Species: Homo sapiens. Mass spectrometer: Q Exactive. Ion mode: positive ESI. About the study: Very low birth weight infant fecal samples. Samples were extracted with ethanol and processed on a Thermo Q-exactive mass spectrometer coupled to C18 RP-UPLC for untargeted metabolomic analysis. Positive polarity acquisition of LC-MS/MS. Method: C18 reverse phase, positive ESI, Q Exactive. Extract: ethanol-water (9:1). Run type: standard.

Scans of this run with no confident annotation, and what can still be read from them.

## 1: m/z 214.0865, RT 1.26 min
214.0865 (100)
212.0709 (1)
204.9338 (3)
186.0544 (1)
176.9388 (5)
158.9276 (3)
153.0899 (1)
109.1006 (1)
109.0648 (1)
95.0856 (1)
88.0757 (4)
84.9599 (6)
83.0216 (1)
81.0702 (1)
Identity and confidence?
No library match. No formula scored well. Precursor loses C2H4 to 186.0544. Small ions: 88.0757 C4H10NO+, 81.0702 C6H9+.

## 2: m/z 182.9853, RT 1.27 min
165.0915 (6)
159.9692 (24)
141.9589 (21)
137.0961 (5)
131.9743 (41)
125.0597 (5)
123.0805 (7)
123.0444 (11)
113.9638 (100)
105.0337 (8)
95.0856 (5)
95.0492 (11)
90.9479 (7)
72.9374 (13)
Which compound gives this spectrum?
Likely inorganic or metal-containing ion. (p = 0.80)

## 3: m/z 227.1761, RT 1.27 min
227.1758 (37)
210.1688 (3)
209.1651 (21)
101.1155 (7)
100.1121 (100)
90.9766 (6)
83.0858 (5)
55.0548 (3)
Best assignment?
Tentatively 1,8-diazacyclotetradecane-2,7-dione, O=C1CCCCC(=O)NCCCCCCN1 (C12H22N2O2, [M+H]+). (p = 0.64).
Chance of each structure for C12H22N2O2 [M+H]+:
1,8-diazacyclotetradecane-2,7-dione, O=C1CCCCC(=O)NCCCCCCN1: 64%
other: 36%
Peak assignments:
83.0858: C6H11+
100.1121: C6H14N+
209.1651: C12H21N2O+ loss of H2O
227.1758: precursor

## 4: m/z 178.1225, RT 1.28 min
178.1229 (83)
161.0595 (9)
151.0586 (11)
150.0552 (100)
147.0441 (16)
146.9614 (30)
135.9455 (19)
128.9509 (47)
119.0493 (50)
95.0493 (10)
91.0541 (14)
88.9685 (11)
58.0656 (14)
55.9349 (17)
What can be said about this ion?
Ion C11H16NO+, likely [M+H]+ of C11H15NO; structure open. Some main peaks are unassigned, so the spectrum may be mixed.

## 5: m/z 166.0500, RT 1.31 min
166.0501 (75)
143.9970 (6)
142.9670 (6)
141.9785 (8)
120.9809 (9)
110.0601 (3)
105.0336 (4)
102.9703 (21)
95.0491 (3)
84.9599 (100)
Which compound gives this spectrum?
Likely calcium adduct ion: CaC2H12N3O3+. (p = 0.59)

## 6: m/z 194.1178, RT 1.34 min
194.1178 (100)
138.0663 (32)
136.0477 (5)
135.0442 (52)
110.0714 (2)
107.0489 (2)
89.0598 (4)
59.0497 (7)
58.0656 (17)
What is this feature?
[M]+ of C11H16NO2; a weak lead is (4-carboxyphenyl)methyl-trimethylazanium, C[N+](C)(C)Cc1ccc(C(=O)O)cc1 or something close to it. (p = 0.51).
Chance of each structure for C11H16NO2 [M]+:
(4-carboxyphenyl)methyl-trimethylazanium, C[N+](C)(C)Cc1ccc(C(=O)O)cc1: 37%
(3-carboxyphenyl)methyl-trimethylazanium, C[N+](C)(C)Cc1cccc(C(=O)O)c1: 6%
other: 57%
Peak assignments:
58.0656: C3H8N+
59.0497: C3H7O+
107.0489: C7H7O+ loss of C4H9NO
135.0442: C8H7O2+ loss of C3H9N
194.1178: precursor

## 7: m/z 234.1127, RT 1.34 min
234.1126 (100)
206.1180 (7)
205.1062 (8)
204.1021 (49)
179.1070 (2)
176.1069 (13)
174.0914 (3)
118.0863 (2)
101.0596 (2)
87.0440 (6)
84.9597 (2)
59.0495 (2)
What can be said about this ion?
Ion C13H16NO3+, likely [M+H]+ of C13H15NO3; structure open. (p = 0.74).
Peak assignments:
59.0495: C3H7O+
87.0440: C4H7O2+
174.0914: C11H12NO+ loss of C2H4O2
176.1069: C11H14NO+ loss of C2H2O2
179.1070: C11H15O2+ loss of C2HNO
204.1021: C12H14NO2+ loss of CH2O
206.1180: C12H16NO2+ loss of CO
234.1126: precursor

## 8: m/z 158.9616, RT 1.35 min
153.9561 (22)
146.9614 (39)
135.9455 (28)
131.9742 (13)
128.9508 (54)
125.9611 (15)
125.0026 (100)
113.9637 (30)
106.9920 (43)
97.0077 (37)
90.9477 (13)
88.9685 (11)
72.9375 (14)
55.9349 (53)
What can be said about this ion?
Likely inorganic or metal-containing ion. (p = 0.80)

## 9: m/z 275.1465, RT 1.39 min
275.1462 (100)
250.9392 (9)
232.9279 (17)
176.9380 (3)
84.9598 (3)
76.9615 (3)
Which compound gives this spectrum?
Composition C11H24NaO6+; not identified further. Another ion of the same compound would help confirm this.

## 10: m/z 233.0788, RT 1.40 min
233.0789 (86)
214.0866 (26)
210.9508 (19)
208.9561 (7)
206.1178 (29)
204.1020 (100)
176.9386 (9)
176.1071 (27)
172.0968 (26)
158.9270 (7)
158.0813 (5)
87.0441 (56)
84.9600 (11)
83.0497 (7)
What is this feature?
Best ion formula, uncertain: C11H14NaO4+. This scan alone may not settle the call. Some main peaks are unassigned, so the spectrum may be mixed.

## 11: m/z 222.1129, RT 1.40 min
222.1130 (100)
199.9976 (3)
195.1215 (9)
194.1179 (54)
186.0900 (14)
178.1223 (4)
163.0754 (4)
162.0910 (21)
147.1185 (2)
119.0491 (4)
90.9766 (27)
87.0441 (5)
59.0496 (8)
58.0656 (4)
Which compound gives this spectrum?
Best ion formula, uncertain: C12H16NO3+. This scan alone may not settle the call. (p = 0.89).
Peak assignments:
58.0656: C3H8N+
59.0496: C3H7O+
87.0441: C4H7O2+
119.0491: C8H7O+
162.0910: C10H12NO+ loss of C2H4O2
163.0754: C10H11O2+ loss of C2H5NO
178.1223: C11H16NO+ loss of CO2
194.1179: C11H16NO2+ loss of CO
222.1130: precursor

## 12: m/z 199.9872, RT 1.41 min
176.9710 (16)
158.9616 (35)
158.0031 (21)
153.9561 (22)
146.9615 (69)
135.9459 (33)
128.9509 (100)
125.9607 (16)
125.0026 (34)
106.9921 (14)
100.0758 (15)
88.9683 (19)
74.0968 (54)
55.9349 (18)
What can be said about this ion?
Likely inorganic or metal-containing ion. (p = 0.80)

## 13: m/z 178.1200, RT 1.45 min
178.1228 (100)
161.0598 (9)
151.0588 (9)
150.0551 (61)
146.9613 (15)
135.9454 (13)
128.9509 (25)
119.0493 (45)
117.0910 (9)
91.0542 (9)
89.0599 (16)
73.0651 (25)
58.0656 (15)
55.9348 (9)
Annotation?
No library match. No formula scored well. Small ions: 89.0599 C4H9O2+, 73.0651 C4H9O+, 58.0656 C3H8N+. Often a marker: 89.0599 (polyethylene glycol unit); isomers are possible.

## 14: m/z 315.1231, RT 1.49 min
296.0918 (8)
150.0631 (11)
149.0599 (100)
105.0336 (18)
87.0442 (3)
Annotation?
[M+H]+ of C18H18O5, probably Diethylene glycol dibenzoate, O=C(OCCOCCOC(=O)c1ccccc1)c1ccccc1. (p = 0.84).
Chance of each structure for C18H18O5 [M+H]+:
Diethylene glycol dibenzoate, O=C(OCCOCCOC(=O)c1ccccc1)c1ccccc1: 84%
other: 16%
Peak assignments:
105.0336: C7H5O+ benzoyl
149.0599: C9H9O2+ (piece *CCOC(=O)c1ccccc1)

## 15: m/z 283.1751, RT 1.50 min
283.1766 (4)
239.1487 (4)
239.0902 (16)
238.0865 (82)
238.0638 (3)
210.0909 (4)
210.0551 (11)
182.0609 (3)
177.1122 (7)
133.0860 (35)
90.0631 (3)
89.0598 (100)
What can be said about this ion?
[M+H]+ of C12H26O7, probably Hexaethylene glycol, OCCOCCOCCOCCOCCOCCO. Class: Organooxygen compounds. This scan alone may not settle the call. (p = 0.81).
Chance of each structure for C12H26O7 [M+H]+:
Hexaethylene glycol, OCCOCCOCCOCCOCCOCCO: 81%
other: 19%
Peak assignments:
89.0598: C4H9O2+ (piece *CCOCCO)
133.0860: C6H13O3+ (piece *CCOCCOCCO)
177.1122: C8H17O4+ (piece *CCOCCOCCOCCO)
239.1487: C10H23O6+ loss of C2H4O
283.1766: precursor
